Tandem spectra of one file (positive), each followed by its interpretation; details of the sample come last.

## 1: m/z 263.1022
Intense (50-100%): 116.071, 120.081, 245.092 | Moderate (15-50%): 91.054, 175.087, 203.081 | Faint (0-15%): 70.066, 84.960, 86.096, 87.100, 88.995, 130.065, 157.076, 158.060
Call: Tentatively O=C(O)CC1NC(=O)C(Cc2ccccc2)NC1=O or a related isomer (C13H14N2O4, [M+H]+). Estimated probability 0.66. Retention 1.8 min.
Peak assignments: 245.092: C13H13N2O3+ | 203.081: C11H11N2O2+ | 175.087: C10H11N2O+ | 158.060: C10H8NO+ | 130.065: C9H8N+ | 120.081: C8H10N+ | 116.071: C5H10NO2+ | 91.054: C7H7+ | 70.066: C4H8N+
Chance of each structure for C13H14N2O4 [M+H]+: O=C(O)CC1NC(=O)C(Cc2ccccc2)NC1=O 0.66 | 6-amino-3-benzyl-1,4-oxazocane-2,5,8-trione, NC1CC(=O)OC(=O)C(Cc2ccccc2)NC1=O 0.06 | none of these 0.28

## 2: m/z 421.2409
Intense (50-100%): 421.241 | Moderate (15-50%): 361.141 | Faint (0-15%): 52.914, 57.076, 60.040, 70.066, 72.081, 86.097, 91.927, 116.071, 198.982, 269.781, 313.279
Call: Fragments with one fitting formula: 116.071 C5H10NO2+, 86.097 C5H12N+, 72.081 C4H10N+, 70.066 C4H8N+. Commonly read as 70.066 (proline immonium), though other structures fit. Retention 2.9 min.

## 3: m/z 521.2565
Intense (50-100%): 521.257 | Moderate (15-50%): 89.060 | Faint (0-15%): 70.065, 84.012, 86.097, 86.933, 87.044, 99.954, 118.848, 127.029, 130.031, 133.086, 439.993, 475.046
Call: Ion formula probably C23H38N4NaO8+. Another ion of the same compound would help confirm this. Estimated probability 0.66. Retention 2.7 min.
Peak assignments: 521.257: precursor | 133.086: C6H13O3+ | 89.060: C4H9O2+ | 87.044: C4H7O2+ | 86.097: C5H12N+ | 70.065: C4H8N+

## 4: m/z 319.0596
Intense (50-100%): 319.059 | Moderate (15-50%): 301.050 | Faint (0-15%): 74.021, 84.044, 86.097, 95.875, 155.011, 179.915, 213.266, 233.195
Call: Precursor loses H2O to 301.050. Fragments with one fitting formula: 86.097 C5H12N+, 84.044 C4H6NO+. Commonly read as 86.097 (leucine or isoleucine immonium), 84.044 (glutamate or glutamine fragment), though other structures fit. Candidate ion formulas, none certain: C11H15N2O7S+, score 0.20. Retention 1.6 min.

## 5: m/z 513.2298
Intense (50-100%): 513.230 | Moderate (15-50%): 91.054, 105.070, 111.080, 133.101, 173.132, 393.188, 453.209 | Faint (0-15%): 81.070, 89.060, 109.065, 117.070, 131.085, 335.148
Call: Ion formula probably C23H38NaO11+. Estimated probability 0.59. Retention 4.5 min.
Peak assignments: 513.230: precursor | 453.209: C21H34NaO9+ | 393.188: C19H30NaO7+ | 335.148: C16H24NaO6+ | 173.132: C13H17+ | 133.101: C10H13+ | 131.085: C10H11+ | 117.070: C9H9+ | 111.080: C7H11O+ | 109.065: C7H9O+ | 105.070: C8H9+ | 91.054: C7H7+ | 89.060: C4H9O2+ | 81.070: C6H9+

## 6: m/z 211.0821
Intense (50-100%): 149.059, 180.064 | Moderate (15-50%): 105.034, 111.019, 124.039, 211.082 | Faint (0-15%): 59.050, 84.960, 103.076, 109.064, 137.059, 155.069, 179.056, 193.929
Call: Ion formula probably C8H11N4O3+. The call may need more than this one scan. Estimated probability 0.82. Retention 1.1 min.
Peak assignments: 211.082: precursor | 180.064: C7H8N4O2+• | 179.056: C7H7N4O2+ | 124.039: C6H6NO2+ | 111.019: C4H3N2O2+ | 59.050: C3H7O+
Chance of each structure for C8H10N4O3 [M+H]+: COn1c(=O)c2c(ncn2C)n(C)c1=O (in silico) 0.09 | 1-methoxy-3,8-dimethyl-7H-purine-2,6-dione, COn1c(=O)c2[nH]c(C)nc2n(C)c1=O 0.03 | 6-methoxy-1,4-dimethylpyrazolo[4,5-d]pyrimidine-5,7-dione, COn1c(=O)c2c(cnn2C)n(C)c1=O 0.03 | none of these 0.85

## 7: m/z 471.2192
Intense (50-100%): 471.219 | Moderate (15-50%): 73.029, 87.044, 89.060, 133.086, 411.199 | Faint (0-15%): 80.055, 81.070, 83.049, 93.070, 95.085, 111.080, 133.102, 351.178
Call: Precursor loses C2H4O2 to 411.199. Fragments with one fitting formula: 133.102 C10H13+, 95.085 C7H11+, 93.070 C7H9+, 89.060 C4H9O2+, 87.044 C4H7O2+, 83.049 C5H7O+, 81.070 C6H9+, 73.029 C3H5O2+. Commonly read as 89.060 (polyethylene glycol unit), though other structures fit. Retention 3.8 min.

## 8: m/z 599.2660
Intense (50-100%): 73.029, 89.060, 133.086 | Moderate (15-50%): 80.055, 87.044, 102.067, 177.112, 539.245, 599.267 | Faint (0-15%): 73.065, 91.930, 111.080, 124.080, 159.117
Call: Precursor loses C2H4O2 to 539.245. Fragments with one fitting formula: 159.117 C12H15+, 89.060 C4H9O2+, 87.044 C4H7O2+, 73.065 C4H9O+, 73.029 C3H5O2+. Commonly read as 89.060 (polyethylene glycol unit), though other structures fit. Retention 4.9 min.

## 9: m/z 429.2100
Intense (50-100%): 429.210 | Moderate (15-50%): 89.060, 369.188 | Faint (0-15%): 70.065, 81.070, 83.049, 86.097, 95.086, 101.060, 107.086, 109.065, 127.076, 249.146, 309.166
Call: Precursor loses C2H4O2 to 369.188, C6H12O6 to 249.146. Fragments with one fitting formula: 127.076 C7H11O2+, 109.065 C7H9O+, 107.086 C8H11+, 101.060 C5H9O2+, 95.086 C7H11+, 89.060 C4H9O2+, 86.097 C5H12N+, 81.070 C6H9+, 70.065 C4H8N+. Commonly read as 89.060 (polyethylene glycol unit), 86.097 (leucine or isoleucine immonium), 70.065 (proline immonium), though other structures fit. Retention 3.3 min.

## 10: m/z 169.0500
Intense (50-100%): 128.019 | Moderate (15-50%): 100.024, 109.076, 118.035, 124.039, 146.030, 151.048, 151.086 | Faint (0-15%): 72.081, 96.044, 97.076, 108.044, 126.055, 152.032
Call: Unassigned. Retention 0.2 min.

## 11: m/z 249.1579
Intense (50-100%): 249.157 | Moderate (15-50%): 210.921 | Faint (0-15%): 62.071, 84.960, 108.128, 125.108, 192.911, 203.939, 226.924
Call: Ion formula probably C12H22N2NaO2+. Another ion of the same compound would help confirm this. Retention 1.2 min.

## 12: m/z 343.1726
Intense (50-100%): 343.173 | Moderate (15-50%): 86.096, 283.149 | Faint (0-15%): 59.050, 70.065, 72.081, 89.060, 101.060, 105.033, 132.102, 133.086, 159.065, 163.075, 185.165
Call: Fragments with one fitting formula: 89.060 C4H9O2+, 86.096 C5H12N+, 72.081 C4H10N+, 70.065 C4H8N+, 59.050 C3H7O+. Commonly read as 89.060 (polyethylene glycol unit), 86.096 (leucine or isoleucine immonium), 70.065 (proline immonium), though other structures fit. Retention 2.8 min.

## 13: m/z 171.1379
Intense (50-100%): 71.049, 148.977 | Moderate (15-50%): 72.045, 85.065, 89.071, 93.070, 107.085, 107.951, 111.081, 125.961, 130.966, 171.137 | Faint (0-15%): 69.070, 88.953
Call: A weak lead: FA 10:1, C10H18O2, [M+H]+. Retention 2.2 min.

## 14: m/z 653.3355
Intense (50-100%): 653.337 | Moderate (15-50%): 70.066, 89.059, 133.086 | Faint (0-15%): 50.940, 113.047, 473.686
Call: Fragments with one fitting formula: 133.086 C6H13O3+, 89.059 C4H9O2+, 70.066 C4H8N+. Commonly read as 133.086 (polyethylene glycol unit), 89.059 (polyethylene glycol unit), 70.066 (proline immonium), though other structures fit. Retention 3.0 min.

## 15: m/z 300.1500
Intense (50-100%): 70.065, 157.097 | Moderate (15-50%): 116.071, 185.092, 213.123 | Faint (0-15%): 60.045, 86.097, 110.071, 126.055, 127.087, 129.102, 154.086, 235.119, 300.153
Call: Fragments with one fitting formula: 157.097 C7H13N2O2+, 127.087 C6H11N2O+, 70.065 C4H8N+, 60.045 C2H6NO+. Commonly read as 70.065 (proline immonium), though other structures fit. Retention 0.5 min.

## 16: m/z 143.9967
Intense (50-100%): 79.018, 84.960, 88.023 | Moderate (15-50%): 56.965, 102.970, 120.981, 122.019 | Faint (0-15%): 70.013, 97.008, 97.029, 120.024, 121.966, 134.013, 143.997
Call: Fragments with one fitting formula: 97.029 C5H5O2+, 79.018 C5H3O+. Retention 3.7 min.

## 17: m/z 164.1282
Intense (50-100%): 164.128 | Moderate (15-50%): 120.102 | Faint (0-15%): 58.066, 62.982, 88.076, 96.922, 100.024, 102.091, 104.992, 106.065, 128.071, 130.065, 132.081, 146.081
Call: Tentatively tris(2-hydroxyethyl)-methylazanium, C[N+](CCO)(CCO)CCO (C7H18NO3, [M]+). Class: Organonitrogen compounds. Estimated probability 0.65. Retention 0.3 min.
Peak assignments: 164.128: precursor | 120.102: C5H14NO2+ | 102.091: C5H12NO+ | 88.076: C4H10NO+ | 58.066: C3H8N+
Chance of each structure for C7H18NO3 [M]+: tris(2-hydroxyethyl)-methylazanium, C[N+](CCO)(CCO)CCO 0.65 | none of these 0.35

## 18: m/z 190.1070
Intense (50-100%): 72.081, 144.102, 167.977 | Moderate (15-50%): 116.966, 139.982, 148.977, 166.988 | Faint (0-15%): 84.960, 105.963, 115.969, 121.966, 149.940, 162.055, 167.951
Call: Composition C8H16NO4+; not identified further. Some main peaks are unassigned, so the spectrum may be mixed. Retention 1.3 min.

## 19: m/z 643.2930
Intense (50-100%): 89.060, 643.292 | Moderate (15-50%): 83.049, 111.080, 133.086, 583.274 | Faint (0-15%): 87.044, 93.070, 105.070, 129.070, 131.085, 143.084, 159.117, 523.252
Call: Precursor loses C2H4O2 to 583.274. Fragments with one fitting formula: 159.117 C12H15+, 131.085 C10H11+, 129.070 C10H9+, 105.070 C8H9+, 93.070 C7H9+, 89.060 C4H9O2+, 87.044 C4H7O2+, 83.049 C5H7O+. Commonly read as 89.060 (polyethylene glycol unit), though other structures fit. Retention 4.3 min.

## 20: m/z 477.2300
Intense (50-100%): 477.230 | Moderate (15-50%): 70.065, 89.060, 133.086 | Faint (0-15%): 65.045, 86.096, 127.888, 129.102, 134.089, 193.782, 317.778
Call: Fragments with one fitting formula: 89.060 C4H9O2+, 86.096 C5H12N+, 70.065 C4H8N+. Commonly read as 89.060 (polyethylene glycol unit), 86.096 (leucine or isoleucine immonium), 70.065 (proline immonium), though other structures fit. Retention 2.6 min.

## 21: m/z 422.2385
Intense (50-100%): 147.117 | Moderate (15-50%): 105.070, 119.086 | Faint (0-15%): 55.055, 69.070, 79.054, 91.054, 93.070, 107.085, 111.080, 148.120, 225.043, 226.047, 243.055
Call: Ion C19H36NO9+, likely [M+NH4]+ of C19H32O9; structure open. Estimated probability 0.85. Retention 4.1 min.
Peak assignments: 147.117: C11H15+ | 119.086: C9H11+ | 105.070: C8H9+ | 91.054: C7H7+ | 55.055: C4H7+

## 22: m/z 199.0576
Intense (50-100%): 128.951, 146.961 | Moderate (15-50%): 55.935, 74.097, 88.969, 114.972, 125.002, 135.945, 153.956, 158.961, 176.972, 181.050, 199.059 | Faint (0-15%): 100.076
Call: Unknown. Retention 0.8 min.

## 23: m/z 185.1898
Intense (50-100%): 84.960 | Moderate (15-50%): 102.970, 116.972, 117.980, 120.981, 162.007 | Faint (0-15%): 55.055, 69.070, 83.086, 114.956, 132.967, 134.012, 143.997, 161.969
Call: Composition C12H25O+; not identified further. Another ion of the same compound would help confirm this. Some main peaks are unassigned, so the spectrum may be mixed. Retention 4.8 min.

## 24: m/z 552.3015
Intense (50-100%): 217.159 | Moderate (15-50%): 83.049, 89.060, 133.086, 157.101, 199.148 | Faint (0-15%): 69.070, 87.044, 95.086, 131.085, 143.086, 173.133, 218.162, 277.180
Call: Ion C25H46NO12+, likely [M+NH4]+ of C25H42O12; structure open. Estimated probability 0.80. Retention 4.1 min.
Peak assignments: 277.180: C17H25O3+ | 217.159: C15H21O+ | 199.148: C15H19+ | 173.133: C13H17+ | 157.101: C12H13+ | 143.086: C11H11+ | 133.086: C6H13O3+ | 131.085: C10H11+ | 95.086: C7H11+ | 89.060: C4H9O2+ | 87.044: C4H7O2+ | 83.049: C5H7O+ | 69.070: C5H9+

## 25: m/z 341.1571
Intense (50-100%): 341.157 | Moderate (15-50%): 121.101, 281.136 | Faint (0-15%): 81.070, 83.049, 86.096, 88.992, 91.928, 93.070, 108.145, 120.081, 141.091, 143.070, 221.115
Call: Precursor loses C2H4O2 to 281.136. Fragments with one fitting formula: 121.101 C9H13+, 120.081 C8H10N+, 93.070 C7H9+, 86.096 C5H12N+, 83.049 C5H7O+, 81.070 C6H9+. Commonly read as 86.096 (leucine or isoleucine immonium), though other structures fit. Retention 3.7 min.

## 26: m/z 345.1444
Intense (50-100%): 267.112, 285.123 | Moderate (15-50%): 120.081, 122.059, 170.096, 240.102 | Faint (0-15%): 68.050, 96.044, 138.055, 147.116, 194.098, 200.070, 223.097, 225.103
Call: Precursor loses C2H4O2 to 285.123. Candidate ion formulas, none certain: C18H21N2O5+, score 0.78. If right, neutral C18H20N2O5, [M+H]+. If C18H21N2O5+: assigned ions: 285.123 C16H17N2O3+, 267.112 C16H15N2O2+, 240.102 C15H14NO2+, 225.103 C14H13N2O+, 223.097 C12H15O4+, 200.070 C12H10NO2+, 170.096 C12H12N+, 147.116 C11H15+, 138.055 C7H8NO2+, 122.059 C7H8NO+, 120.081 C8H10N+, 96.044 C5H6NO+, 68.050 C4H6N+. Retention 3.6 min.

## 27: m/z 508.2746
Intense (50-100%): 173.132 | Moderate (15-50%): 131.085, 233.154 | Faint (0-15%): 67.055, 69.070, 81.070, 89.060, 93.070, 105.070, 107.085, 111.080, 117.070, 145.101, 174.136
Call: Candidate ion formulas, none certain: C23H42NO11+, score 0.79. If right, neutral C23H38O11, [M+NH4]+. If C23H42NO11+: assigned ions: 233.154 C15H21O2+, 173.132 C13H17+, 145.101 C11H13+, 131.085 C10H11+, 117.070 C9H9+, 111.080 C7H11O+, 107.085 C8H11+, 105.070 C8H9+, 93.070 C7H9+, 89.060 C4H9O2+, 81.070 C6H9+, 69.070 C5H9+, 67.055 C5H7+. Retention 4.5 min.

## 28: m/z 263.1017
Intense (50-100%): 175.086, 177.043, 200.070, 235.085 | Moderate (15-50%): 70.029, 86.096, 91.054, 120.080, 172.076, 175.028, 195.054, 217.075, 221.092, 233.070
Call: Composition C13H15N2O4+; not identified further. Estimated probability 0.97. Retention 0.9 min.
Peak assignments: 221.092: C11H13N2O3+ | 200.070: C12H10NO2+ | 177.043: C9H7NO3+• | 175.086: C10H11N2O+ | 172.076: C11H10NO+ | 120.080: C8H10N+ | 91.054: C7H7+ | 70.029: C3H4NO+
Chance of each structure for C13H16N2O5 [M+H-H2O]+: Asp-Phe, NC(CC(=O)O)C(=O)NC(Cc1ccccc1)C(=O)O 0.30 | none of these 0.70

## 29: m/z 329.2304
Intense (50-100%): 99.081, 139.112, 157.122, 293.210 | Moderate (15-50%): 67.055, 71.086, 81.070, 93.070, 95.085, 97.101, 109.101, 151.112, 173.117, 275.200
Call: Ion C18H33O5+, likely [M+H]+ of C18H32O5; structure open. Estimated probability 0.82. Retention 4.6 min.
Peak assignments: 293.210: C18H29O3+ | 275.200: C18H27O2+ | 173.117: C9H17O3+ | 157.122: C9H17O2+ | 151.112: C10H15O+ | 139.112: C9H15O+ | 109.101: C8H13+ | 99.081: C6H11O+ | 97.101: C7H13+ | 95.085: C7H11+ | 93.070: C7H9+ | 81.070: C6H9+ | 71.086: C5H11+ | 67.055: C5H7+

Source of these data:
Species: Homo sapiens
Instrument: Q Exactive
Study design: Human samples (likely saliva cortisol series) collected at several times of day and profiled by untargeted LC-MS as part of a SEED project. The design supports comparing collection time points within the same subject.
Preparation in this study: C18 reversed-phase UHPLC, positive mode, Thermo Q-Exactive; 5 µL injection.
This injection: method: C18 reversed-phase, positive mode, Q Exactive; time: 10:00
Study: SEED - - part 1 Jan 2018
